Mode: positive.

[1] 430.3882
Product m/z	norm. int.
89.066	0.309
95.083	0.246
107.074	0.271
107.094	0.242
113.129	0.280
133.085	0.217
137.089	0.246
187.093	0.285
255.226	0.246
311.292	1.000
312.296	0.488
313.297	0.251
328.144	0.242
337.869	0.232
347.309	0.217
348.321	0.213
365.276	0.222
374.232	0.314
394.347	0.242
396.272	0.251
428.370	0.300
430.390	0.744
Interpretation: Best ion formula, uncertain: C25H52NO4+. Some main peaks are unassigned, so the spectrum may be mixed. RT = 423 s

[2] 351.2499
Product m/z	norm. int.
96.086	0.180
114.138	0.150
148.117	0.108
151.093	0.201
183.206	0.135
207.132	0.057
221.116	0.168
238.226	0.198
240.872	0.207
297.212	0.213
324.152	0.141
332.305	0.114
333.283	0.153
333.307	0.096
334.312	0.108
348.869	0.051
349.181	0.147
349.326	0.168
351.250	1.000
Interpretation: Best ion formula, uncertain: C19H36NaO4+. This ion alone may not settle the call. Some main peaks are unassigned, so the spectrum may be mixed. RT = 417 s

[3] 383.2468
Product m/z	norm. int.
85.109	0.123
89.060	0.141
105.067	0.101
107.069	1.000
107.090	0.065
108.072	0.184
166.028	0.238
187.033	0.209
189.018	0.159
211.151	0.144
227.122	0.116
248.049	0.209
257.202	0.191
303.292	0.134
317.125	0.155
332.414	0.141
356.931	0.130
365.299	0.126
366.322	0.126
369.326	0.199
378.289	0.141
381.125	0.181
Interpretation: Best ion formula, uncertain: C18H39O6S+. This ion alone may not settle the call. Some main peaks are unassigned, so the spectrum may be mixed. RT = 417 s

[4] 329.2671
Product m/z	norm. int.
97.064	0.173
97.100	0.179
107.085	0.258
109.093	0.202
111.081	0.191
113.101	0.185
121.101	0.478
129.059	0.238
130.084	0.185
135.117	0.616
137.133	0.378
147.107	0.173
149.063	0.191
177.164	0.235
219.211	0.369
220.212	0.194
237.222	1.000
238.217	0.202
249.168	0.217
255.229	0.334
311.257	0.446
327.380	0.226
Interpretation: Neutral losses: H2O to 311.257. By mass alone: 137.133 C10H17+, 121.101 C9H13+, 107.085 C8H11+, 97.100 C7H13+. RT = 416 s

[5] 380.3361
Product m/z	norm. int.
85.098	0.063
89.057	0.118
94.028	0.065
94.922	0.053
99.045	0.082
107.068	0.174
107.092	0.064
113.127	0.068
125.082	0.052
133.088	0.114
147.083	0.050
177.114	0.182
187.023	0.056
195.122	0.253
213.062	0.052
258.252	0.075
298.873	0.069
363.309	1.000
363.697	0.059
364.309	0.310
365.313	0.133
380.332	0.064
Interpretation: Likely 3,6,9,12-Tetraoxatetracosan-1-ol, CCCCCCCCCCCCOCCOCCOCCOCCO or a close isomer (C20H42O5, [M+NH4]+). (p = 0.83). RT = 415 s.
Fragment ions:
- 99.045 C5H7O2+
- 195.122 C8H19O5+
- 363.309 C20H43O5+
- 380.332 C20H46NO5+ precursor
Candidates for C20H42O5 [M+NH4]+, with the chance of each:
- 3,6,9,12-Tetraoxatetracosan-1-ol, CCCCCCCCCCCCOCCOCCOCCOCCO: 83%
- other: 17%

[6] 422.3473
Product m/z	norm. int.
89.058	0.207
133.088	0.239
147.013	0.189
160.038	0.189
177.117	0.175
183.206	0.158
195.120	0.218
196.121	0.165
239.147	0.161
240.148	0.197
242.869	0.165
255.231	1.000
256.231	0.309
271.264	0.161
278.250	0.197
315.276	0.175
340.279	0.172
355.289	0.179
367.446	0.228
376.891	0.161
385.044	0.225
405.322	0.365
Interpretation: Composition C22H48NO6+; not identified further. A better scan would help confirm this. Some main peaks are unassigned, so the spectrum may be mixed. RT = 437 s

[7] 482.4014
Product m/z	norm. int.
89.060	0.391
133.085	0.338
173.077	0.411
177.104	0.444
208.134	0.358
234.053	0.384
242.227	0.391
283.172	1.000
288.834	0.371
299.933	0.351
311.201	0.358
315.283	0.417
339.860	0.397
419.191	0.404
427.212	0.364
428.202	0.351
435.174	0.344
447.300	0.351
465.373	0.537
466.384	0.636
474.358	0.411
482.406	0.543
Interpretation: Best ion formula, uncertain: C25H56NO7+. A better scan would help confirm this. Some main peaks are unassigned, so the spectrum may be mixed. RT = 414 s

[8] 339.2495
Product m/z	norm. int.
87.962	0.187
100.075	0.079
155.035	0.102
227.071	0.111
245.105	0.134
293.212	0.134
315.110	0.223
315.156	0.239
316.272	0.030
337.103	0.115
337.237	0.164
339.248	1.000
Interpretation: Best ion formula, uncertain: C18H36NaO4+. This ion alone may not settle the call. RT = 427 s

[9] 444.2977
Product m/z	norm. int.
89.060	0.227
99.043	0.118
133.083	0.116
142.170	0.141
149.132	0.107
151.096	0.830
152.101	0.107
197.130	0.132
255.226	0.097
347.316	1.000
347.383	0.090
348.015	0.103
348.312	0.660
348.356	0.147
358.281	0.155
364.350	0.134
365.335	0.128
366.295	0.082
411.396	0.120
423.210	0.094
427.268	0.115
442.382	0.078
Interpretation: Composition C20H46NO7S+; not identified further. A better scan would help confirm this. (p = 0.96). RT = 422 s.
Fragment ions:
- 89.060 C4H9O2+
- 99.043 C5H7O2+
- 149.132 C11H17+
- 151.096 C6H15O4+
- 347.316 C20H43O4+
- 348.312 C19H42NO4+
- 427.268 C20H43O7S+

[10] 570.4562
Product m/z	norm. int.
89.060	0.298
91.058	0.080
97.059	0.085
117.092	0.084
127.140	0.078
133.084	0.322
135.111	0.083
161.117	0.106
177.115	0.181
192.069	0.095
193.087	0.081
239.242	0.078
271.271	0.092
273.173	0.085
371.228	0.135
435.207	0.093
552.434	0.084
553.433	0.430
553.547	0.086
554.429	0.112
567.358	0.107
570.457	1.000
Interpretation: Composition C29H64NO9+; not identified further. A better scan would help confirm this. RT = 433 s

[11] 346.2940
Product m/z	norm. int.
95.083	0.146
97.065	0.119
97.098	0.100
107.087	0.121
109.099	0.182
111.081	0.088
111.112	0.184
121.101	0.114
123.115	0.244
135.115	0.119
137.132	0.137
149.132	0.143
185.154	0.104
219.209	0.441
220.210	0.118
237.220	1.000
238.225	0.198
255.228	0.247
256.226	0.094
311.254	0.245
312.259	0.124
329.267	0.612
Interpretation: Ion C19H40NO4+, likely [M+NH4]+ of C19H36O4; structure open. (p = 0.70). RT = 420 s.
Fragment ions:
- 97.065 C6H9O+
- 107.087 C8H11+
- 111.081 C7H11O+
- 121.101 C9H13+
- 137.132 C10H17+
- 149.132 C11H17+
- 185.154 C11H21O2+
- 219.209 C16H27+
- 237.220 C16H29O+
- 256.226 C15H30NO2+
- 329.267 C19H37O4+
Candidates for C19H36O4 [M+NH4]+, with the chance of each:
- methyl 9-acetyloxyhexadecanoate, CCCCCCCC(CCCCCCCC(=O)OC)OC(C)=O: 8%
- methyl 7-acetyloxyhexadecanoate, CCCCCCCCCC(CCCCCC(=O)OC)OC(C)=O: 6%
- methyl 10-acetyloxyhexadecanoate, CCCCCCC(CCCCCCCCC(=O)OC)OC(C)=O: 5%
- methyl 8-acetyloxyhexadecanoate, CCCCCCCCC(CCCCCCC(=O)OC)OC(C)=O: 3%
- other: 78%

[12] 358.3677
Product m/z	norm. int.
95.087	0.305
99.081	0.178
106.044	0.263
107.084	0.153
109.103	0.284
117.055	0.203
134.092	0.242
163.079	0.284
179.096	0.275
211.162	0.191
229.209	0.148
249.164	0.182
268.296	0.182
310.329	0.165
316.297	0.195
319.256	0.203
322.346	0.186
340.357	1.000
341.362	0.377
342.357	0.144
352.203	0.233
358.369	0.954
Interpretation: Best ion formula, uncertain: C22H48NO2+. Some main peaks are unassigned, so the spectrum may be mixed. RT = 424 s

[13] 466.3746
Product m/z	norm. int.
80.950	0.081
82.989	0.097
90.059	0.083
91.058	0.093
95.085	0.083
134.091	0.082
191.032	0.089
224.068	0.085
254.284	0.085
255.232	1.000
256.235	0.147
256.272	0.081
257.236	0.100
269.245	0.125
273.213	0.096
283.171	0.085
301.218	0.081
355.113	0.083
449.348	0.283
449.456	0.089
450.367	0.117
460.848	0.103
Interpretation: [M+NH4]+ of C24H48O7; a weak lead is CCCCCCCCCCCCCC(=O)OCCOCCOCCOCCOCCO or something close to it. A better scan would help confirm this. (p = 0.61). RT = 436 s.
Fragment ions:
- 95.085 C7H11+
- 254.284 C17H36N+
- 255.232 C16H31O2+
- 449.348 C24H49O7+
Candidates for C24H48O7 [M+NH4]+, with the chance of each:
- CCCCCCCCCCCCCC(=O)OCCOCCOCCOCCOCCO: 61%
- other: 39%

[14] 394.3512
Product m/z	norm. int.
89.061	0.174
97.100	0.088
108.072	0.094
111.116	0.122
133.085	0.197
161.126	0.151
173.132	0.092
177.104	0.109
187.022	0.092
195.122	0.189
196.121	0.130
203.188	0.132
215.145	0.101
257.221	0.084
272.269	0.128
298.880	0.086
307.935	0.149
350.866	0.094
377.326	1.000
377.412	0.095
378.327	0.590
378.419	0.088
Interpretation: Ion C21H48NO5+, likely [M+NH4]+ of C21H44O5; structure open. Class: Organooxygen compounds. A better scan would help confirm this. (p = 0.92). RT = 438 s.
Fragment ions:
- 97.100 C7H13+
- 111.116 C8H15+
- 173.132 C13H17+
- 195.122 C8H19O5+
- 377.326 C21H45O5+
Candidates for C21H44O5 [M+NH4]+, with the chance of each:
- 2-[2-[2-(2-tridecoxyethoxy)ethoxy]ethoxy]ethanol, CCCCCCCCCCCCCOCCOCCOCCOCCO: 21%
- 2-[2-[2-[2-(11-methyldodecoxy)ethoxy]ethoxy]ethoxy]ethanol, CC(C)CCCCCCCCCCOCCOCCOCCOCCO: 9%
- CCCCCCCCCC(C)CCOCCOCCOCCOCCO (in silico): 3%
- other: 67%

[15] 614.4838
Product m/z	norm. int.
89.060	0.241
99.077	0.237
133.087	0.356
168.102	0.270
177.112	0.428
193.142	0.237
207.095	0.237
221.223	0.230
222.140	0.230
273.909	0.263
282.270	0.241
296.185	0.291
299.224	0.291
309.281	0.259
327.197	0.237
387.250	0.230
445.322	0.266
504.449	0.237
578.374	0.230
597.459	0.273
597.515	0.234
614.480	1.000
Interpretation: Composition C31H68NO10+; not identified further. A better scan would help confirm this. RT = 418 s

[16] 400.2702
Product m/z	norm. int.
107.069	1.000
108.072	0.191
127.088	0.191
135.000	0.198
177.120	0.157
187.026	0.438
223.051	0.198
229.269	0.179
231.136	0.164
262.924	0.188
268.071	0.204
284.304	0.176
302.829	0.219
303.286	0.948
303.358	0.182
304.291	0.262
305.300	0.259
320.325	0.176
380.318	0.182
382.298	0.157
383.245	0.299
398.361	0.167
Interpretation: Best ion formula, uncertain: C21H38NO6+. Some main peaks are unassigned, so the spectrum may be mixed. RT = 416 s

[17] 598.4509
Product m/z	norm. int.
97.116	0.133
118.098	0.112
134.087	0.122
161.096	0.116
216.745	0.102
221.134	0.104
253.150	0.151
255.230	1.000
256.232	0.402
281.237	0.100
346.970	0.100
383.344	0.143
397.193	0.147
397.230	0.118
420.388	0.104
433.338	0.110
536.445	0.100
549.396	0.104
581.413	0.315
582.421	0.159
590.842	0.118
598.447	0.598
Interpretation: [M+NH4]+ of C30H60O10; a weak lead is CCCCCCCCCCCCCC(=O)OCCOCCOCCOCCOCCOCCOCCOCCO or something close to it. Class: Fatty Acyls. A better scan would help confirm this. (p = 0.67). RT = 428 s.
Fragment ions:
- 161.096 C11H13O+
- 221.134 C17H17+
- 255.230 C16H31O2+
- 549.396 C29H57O9+
- 582.421 C29H60NO10+
Candidates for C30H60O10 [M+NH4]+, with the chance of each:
- CCCCCCCCCCCCCC(=O)OCCOCCOCCOCCOCCOCCOCCOCCO: 67%
- other: 33%

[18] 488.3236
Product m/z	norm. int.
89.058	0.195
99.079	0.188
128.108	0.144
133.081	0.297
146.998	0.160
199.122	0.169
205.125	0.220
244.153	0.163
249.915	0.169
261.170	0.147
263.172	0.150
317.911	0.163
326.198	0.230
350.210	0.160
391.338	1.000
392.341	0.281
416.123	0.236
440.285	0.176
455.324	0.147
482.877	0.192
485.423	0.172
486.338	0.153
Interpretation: Composition C22H50NO8S+; not identified further. A better scan would help confirm this. RT = 428 s

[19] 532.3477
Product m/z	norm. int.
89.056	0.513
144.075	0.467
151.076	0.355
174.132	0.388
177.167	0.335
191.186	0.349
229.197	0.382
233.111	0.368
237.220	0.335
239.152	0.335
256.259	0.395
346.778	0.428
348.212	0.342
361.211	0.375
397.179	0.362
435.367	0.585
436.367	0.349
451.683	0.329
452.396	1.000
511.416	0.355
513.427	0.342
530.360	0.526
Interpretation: Best ion formula, uncertain: C24H54NO9S+. A better scan would help confirm this. Some main peaks are unassigned, so the spectrum may be mixed. RT = 431 s

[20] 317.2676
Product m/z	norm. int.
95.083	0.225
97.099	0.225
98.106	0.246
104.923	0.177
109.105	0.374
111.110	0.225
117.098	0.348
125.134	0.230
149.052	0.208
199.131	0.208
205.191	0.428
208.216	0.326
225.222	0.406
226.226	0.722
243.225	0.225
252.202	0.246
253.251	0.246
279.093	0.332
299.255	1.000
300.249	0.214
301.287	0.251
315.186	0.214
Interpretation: Ion C18H37O4+, likely [M+H]+ of C18H36O4; structure open. Some main peaks are unassigned, so the spectrum may be mixed. RT = 427 s

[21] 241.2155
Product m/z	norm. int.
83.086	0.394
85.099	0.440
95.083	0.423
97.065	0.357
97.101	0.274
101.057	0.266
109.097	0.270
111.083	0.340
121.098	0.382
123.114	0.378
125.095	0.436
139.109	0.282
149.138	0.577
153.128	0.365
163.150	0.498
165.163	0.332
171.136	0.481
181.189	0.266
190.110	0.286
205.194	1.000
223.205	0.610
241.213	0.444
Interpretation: Composition C15H29O2+; not identified further. Some main peaks are unassigned, so the spectrum may be mixed. RT = 427 s

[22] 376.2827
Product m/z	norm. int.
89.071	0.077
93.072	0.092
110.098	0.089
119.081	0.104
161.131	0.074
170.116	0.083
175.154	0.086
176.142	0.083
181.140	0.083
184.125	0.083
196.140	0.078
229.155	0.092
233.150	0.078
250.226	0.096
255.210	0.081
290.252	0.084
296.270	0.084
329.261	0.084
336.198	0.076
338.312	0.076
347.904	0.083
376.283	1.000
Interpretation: Best ion formula, uncertain: C23H38NO3+. A better scan would help confirm this. RT = 420 s

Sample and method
Species: Homo sapiens
Instrument: maXis
Run details: clinical group: healthy; time: week 1.5; method: C18 positive ESI, maXis Q-TOF; treatment: no beauty products; material: skin swab, Face
Title: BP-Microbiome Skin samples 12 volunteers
